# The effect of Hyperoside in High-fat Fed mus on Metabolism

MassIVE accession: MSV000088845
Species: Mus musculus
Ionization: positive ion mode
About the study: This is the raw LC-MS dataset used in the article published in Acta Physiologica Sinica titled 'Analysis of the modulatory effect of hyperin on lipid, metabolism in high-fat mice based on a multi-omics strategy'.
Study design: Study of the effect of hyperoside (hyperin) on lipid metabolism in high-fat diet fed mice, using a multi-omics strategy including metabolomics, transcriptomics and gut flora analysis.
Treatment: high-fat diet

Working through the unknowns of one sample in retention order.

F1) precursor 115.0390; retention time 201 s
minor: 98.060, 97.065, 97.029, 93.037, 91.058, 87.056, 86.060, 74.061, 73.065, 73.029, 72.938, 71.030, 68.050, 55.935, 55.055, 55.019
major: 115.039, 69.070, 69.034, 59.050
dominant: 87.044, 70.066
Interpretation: Neutral losses: H2O to 97.029, CO to 87.044, CH2O2 to 69.034. By mass alone: 97.029 C5H5O2+, 87.044 C4H7O2+. No formula scored well. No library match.

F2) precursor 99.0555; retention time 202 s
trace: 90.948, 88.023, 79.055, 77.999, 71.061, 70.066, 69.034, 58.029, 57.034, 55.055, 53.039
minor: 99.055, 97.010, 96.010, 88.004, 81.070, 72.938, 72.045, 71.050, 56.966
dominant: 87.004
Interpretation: Neutral losses: HCN to 72.045. No formula scored well. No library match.

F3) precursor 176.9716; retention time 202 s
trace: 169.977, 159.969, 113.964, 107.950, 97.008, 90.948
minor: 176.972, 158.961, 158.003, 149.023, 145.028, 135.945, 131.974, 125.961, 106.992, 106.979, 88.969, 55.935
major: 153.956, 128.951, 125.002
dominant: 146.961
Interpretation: Reads as inorganic or metal-containing ion.

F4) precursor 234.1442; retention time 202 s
trace: 170.081 [C8H12NO3+ loss of CH8N2O], 156.102 [C8H14NO2+ loss of CH6N2O2], 155.070 [C8H11O3+ loss of CH9N3O], 126.055 [C6H8NO2+ loss of C3H12N2O2], 116.071 [C5H10NO2+ loss of C4H10N2O2], 111.044 [C6H7O2+ loss of C3H13N3O2], 101.071 [C4H9N2O+ loss of C5H11NO3], 84.081 [C5H10N+ loss of C4H10N2O4]
minor: 216.123, 216.087, 173.081, 161.092 [C6H13N2O3+ loss of C3H7NO], 144.066 [C6H10NO3+ loss of C3H10N2O], 143.081 [C6H11N2O2+ loss of C3H9NO2], 110.071 [C5H8N3+ loss of C4H12O4], 90.055 [C3H8NO2+ loss of C6H12N2O2], 70.066 [C4H8N+ loss of C5H12N2O4]
major: 217.107, 189.087 [C7H13N2O4+ loss of C2H7N], 171.076 [C7H11N2O3+ loss of C2H9NO], 147.076 [C5H11N2O3+ loss of C4H9NO]
dominant: 129.066 [C5H9N2O2+ loss of C4H11NO2]
Interpretation: Ion formula probably C9H20N3O4+.

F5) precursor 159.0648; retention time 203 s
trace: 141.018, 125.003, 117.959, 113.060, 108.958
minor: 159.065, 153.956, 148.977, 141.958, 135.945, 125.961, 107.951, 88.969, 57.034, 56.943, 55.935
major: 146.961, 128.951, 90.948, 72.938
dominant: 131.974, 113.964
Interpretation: Ion formula C7H11O4+; adduct and structure open. May be an in-source fragment. Much of the strong signal is not assigned to this ion.

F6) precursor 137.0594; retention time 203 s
trace: 114.971, 109.076, 108.959, 96.044, 56.943
minor: 121.065, 120.052, 120.044, 118.943, 110.060, 95.086, 74.953, 72.938, 67.055 [C5H7+ loss of C3H2O2]
major: 119.049 [C8H7O+ loss of H2O], 109.065 [C7H9O+ loss of CO], 93.070 [C7H9+ loss of CO2], 92.058, 90.948, 81.070 [C6H9+ loss of C2O2]
dominant: 137.061 [C8H9O2+ precursor], 91.055 [C7H7+ loss of CH2O2]
Interpretation: Ion C8H9O2+, likely [M+H]+ of C8H8O2; structure open.
Structure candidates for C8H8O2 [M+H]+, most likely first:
  Phenylacetic acid, O=C(O)Cc1ccccc1 0.15
  7,7a-dihydro-4H-1-benzofuran-2-one, O=C1C=C2CC=CCC2O1 0.06
  4-ethylcyclohexa-3,5-diene-1,2-dione, CCC1=CC(=O)C(=O)C=C1 0.05
  not listed 0.74

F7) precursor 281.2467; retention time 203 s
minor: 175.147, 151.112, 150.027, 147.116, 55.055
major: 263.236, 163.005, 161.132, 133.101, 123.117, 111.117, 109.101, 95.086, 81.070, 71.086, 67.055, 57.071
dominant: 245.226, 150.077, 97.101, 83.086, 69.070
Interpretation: Neutral losses: H2O to 263.236, 2 H2O to 245.226. By mass alone: 151.112 C10H15O+, 123.117 C9H15+, 111.117 C8H15+, 109.101 C8H13+, 97.101 C7H13+, 95.086 C7H11+, 81.070 C6H9+, 71.086 C5H11+. No formula scored well. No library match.

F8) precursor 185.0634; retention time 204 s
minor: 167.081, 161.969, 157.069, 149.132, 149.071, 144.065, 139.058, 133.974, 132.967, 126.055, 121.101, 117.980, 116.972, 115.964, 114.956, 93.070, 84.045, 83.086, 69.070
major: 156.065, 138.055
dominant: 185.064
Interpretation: Ion formula C8H10NO4+; adduct and structure open. What was isolated is the M+1 isotope of that ion.

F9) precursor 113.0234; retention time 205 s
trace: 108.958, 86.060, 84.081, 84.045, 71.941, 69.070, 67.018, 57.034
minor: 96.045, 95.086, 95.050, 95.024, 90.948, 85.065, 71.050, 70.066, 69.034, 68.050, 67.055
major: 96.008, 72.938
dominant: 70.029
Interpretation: Neutral losses: CO2 to 69.034. No formula scored well. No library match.

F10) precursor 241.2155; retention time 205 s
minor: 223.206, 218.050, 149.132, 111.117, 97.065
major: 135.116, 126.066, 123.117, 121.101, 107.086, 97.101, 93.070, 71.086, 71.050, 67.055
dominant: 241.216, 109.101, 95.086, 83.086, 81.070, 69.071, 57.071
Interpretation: Neutral losses: H2O to 223.206. By mass alone: 123.117 C9H15+, 111.117 C8H15+, 109.101 C8H13+, 97.101 C7H13+, 97.065 C6H9O+, 95.086 C7H11+, 81.070 C6H9+, 71.086 C5H11+. No formula scored well. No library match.

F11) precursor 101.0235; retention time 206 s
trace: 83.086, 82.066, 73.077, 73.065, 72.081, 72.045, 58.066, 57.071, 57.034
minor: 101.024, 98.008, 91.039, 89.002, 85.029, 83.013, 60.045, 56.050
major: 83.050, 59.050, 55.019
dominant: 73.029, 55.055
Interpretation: Ion formula C4H5O3+; adduct and structure open.

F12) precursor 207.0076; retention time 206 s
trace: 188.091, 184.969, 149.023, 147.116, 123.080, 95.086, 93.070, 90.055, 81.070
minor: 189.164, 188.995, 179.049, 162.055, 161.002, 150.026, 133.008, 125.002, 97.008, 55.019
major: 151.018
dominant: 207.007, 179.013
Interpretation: Neutral losses: CO to 179.013, CH2O2 to 161.002, C2H2O3 to 133.008. No formula scored well. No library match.

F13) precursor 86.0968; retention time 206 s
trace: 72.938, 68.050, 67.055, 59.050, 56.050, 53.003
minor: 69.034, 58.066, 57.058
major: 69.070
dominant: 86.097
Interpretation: Neutral losses: NH3 to 69.070, C2H4 to 58.066. No formula scored well. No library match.

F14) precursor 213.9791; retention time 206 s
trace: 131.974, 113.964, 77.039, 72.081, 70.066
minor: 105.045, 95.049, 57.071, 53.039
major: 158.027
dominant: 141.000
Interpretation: No formula scored well. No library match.

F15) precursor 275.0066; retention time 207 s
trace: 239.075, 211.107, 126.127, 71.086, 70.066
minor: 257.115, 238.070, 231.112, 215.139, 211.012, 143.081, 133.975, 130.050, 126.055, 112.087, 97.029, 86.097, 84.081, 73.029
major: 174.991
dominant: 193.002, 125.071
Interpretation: By mass alone: 126.055 C6H8NO2+, 97.029 C5H5O2+, 73.029 C3H5O2+. No formula scored well. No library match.
